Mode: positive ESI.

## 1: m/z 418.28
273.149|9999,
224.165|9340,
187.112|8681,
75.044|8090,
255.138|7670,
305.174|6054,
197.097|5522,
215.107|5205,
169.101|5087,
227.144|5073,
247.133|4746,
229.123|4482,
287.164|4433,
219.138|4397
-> By mass alone: 169.101 C13H13+, 75.044 C3H7O2+. Elutes at 7.9 min.

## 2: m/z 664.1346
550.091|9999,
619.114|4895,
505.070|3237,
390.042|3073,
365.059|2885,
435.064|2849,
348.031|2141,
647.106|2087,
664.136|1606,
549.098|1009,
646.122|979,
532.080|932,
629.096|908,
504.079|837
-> No annotation. Elutes at 7.9 min.

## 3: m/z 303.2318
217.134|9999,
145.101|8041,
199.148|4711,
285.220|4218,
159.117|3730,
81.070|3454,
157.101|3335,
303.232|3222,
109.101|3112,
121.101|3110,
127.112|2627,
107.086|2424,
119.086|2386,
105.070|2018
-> By mass alone: 159.117 C12H15+, 157.101 C12H13+, 145.101 C11H13+, 127.112 C8H15O+, 121.101 C9H13+, 119.086 C9H11+, 109.101 C8H13+, 107.086 C8H11+, 105.070 C8H9+, 81.070 C6H9+. Elutes at 8.2 min.

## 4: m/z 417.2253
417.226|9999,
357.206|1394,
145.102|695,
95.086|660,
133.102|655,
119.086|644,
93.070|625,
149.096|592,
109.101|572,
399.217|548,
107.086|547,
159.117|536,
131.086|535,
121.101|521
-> By mass alone: 159.117 C12H15+, 149.096 C10H13O+, 145.102 C11H13+, 133.102 C10H13+, 131.086 C10H11+, 121.101 C9H13+, 119.086 C9H11+, 109.101 C8H13+, 107.086 C8H11+, 95.086 C7H11+, 93.070 C7H9+. Elutes at 8.2 min.

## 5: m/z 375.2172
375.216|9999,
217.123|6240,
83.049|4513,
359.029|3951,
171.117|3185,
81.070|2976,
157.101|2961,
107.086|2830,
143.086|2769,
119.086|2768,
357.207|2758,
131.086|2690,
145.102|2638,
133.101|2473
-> By mass alone: 171.117 C13H15+, 157.101 C12H13+, 145.102 C11H13+, 143.086 C11H11+, 133.101 C10H13+, 131.086 C10H11+, 119.086 C9H11+, 107.086 C8H11+, 83.049 C5H7O+, 81.070 C6H9+. Elutes at 8.3 min.

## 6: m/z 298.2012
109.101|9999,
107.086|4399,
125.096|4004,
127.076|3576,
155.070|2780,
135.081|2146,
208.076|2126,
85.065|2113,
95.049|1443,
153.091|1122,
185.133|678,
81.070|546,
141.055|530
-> By mass alone: 155.070 C8H11O3+, 141.055 C7H9O3+, 135.081 C9H11O+, 127.076 C7H11O2+, 125.096 C8H13O+, 109.101 C8H13+, 107.086 C8H11+, 95.049 C6H7O+, 85.065 C5H9O+, 81.070 C6H9+. Elutes at 8.4 min.

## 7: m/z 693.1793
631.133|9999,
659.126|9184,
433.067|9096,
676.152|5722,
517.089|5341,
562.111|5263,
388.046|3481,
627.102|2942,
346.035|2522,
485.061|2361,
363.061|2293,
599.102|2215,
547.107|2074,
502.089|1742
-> Unassigned. Elutes at 8.4 min.

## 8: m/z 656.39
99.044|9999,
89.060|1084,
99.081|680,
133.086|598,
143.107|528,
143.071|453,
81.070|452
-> By mass alone: 143.107 C8H15O2+, 133.086 C6H13O3+, 99.081 C6H11O+, 99.044 C5H7O2+, 89.060 C4H9O2+. Elutes at 8.5 min.

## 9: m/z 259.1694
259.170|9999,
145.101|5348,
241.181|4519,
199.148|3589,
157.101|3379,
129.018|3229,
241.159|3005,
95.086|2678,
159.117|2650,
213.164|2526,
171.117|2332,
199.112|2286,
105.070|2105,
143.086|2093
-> By mass alone: 171.117 C13H15+, 159.117 C12H15+, 157.101 C12H13+, 145.101 C11H13+, 143.086 C11H11+, 105.070 C8H9+, 95.086 C7H11+. Elutes at 8.5 min.

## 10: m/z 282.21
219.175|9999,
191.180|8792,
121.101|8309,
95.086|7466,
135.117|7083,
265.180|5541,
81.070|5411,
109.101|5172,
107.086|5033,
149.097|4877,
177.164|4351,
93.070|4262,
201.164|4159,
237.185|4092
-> By mass alone: 81.070 C6H9+. Elutes at 8.5 min.

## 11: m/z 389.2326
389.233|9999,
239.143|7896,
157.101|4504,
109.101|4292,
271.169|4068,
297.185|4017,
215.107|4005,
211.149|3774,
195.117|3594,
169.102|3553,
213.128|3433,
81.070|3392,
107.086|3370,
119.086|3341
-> By mass alone: 169.102 C13H13+, 157.101 C12H13+, 119.086 C9H11+, 109.101 C8H13+, 107.086 C8H11+, 81.070 C6H9+. Elutes at 8.6 min.

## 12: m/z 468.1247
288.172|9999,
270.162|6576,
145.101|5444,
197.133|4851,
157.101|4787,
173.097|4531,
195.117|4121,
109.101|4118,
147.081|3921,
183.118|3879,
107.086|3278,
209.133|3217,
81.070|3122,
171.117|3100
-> By mass alone: 171.117 C13H15+, 157.101 C12H13+, 145.101 C11H13+, 109.101 C8H13+, 107.086 C8H11+, 81.070 C6H9+. Elutes at 8.6 min.

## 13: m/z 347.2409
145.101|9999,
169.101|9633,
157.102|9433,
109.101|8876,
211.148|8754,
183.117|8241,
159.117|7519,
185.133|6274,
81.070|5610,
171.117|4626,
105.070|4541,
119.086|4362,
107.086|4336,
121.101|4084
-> By mass alone: 171.117 C13H15+, 159.117 C12H15+, 157.102 C12H13+, 145.101 C11H13+, 121.101 C9H13+, 119.086 C9H11+, 109.101 C8H13+, 107.086 C8H11+, 105.070 C8H9+, 81.070 C6H9+. Elutes at 8.7 min.

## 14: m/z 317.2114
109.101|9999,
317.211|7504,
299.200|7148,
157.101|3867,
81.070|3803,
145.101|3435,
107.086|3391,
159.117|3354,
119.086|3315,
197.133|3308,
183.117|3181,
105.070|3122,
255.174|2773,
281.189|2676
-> By mass alone: 159.117 C12H15+, 157.101 C12H13+, 145.101 C11H13+, 119.086 C9H11+, 109.101 C8H13+, 107.086 C8H11+, 105.070 C8H9+, 81.070 C6H9+. Elutes at 8.7 min.

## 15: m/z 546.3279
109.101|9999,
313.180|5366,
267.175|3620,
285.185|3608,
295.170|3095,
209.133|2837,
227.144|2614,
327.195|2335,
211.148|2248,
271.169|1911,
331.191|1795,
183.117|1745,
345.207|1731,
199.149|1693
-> By mass alone: 109.101 C8H13+. Elutes at 8.7 min.

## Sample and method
Source given for the study: environmental samples
Acquired on: Q Exactive
Material: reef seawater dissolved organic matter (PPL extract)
Extract: solid-phase extraction (PPL)
Setting: coral reef, Moorea
Data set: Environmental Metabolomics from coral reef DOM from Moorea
